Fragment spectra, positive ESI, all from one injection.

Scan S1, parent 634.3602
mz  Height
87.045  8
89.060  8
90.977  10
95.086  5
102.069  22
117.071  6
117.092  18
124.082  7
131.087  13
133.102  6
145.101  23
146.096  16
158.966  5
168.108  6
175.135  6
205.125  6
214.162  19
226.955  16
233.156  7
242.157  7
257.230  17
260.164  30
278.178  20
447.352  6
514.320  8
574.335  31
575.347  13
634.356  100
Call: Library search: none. No formula scored well. RT = 330 s

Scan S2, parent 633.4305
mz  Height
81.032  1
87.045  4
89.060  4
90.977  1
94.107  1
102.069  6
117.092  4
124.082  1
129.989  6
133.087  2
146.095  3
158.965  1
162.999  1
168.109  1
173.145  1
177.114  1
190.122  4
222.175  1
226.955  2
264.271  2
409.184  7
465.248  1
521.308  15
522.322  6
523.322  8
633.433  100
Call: Tentative composition C35H62NaO8+. This scan alone may not settle the call. RT = 387 s.
Annotated peaks: 81.032 C3H6NaO+; 87.045 C4H7O2+; 117.092 C6H13O2+; 129.989 C4H2O5+•; 162.999 C6H4NaO4+; 409.184 C19H30NaO8+; 465.248 C23H38NaO8+ loss of C12H24; 521.308 C27H46NaO8+ loss of C8H16; 523.322 C27H48NaO8+ loss of C8H14; 633.433 precursor

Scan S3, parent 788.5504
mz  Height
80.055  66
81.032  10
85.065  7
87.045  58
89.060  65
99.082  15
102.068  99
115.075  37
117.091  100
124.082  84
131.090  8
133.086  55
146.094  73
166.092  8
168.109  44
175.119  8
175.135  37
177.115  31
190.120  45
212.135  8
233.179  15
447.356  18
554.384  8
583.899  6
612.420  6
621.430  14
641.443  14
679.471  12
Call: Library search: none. No formula scored well. RT = 397 s

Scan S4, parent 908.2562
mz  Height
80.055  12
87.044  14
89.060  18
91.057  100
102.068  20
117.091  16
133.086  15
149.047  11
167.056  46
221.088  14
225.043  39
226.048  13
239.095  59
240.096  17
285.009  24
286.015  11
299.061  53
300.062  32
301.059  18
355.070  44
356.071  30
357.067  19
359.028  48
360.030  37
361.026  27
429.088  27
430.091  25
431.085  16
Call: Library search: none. No formula scored well. RT = 417 s

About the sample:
Species: Zea mays with Bacillus subtilis
Acquired on: Q-Exactive
Preparation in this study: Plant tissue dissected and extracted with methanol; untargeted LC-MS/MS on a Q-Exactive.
Extract: methanol
Treatment: Bacillus subtilis inoculation
Material: corn plant tissue
Data set: Corn-Bacillus Interaction V
Tags: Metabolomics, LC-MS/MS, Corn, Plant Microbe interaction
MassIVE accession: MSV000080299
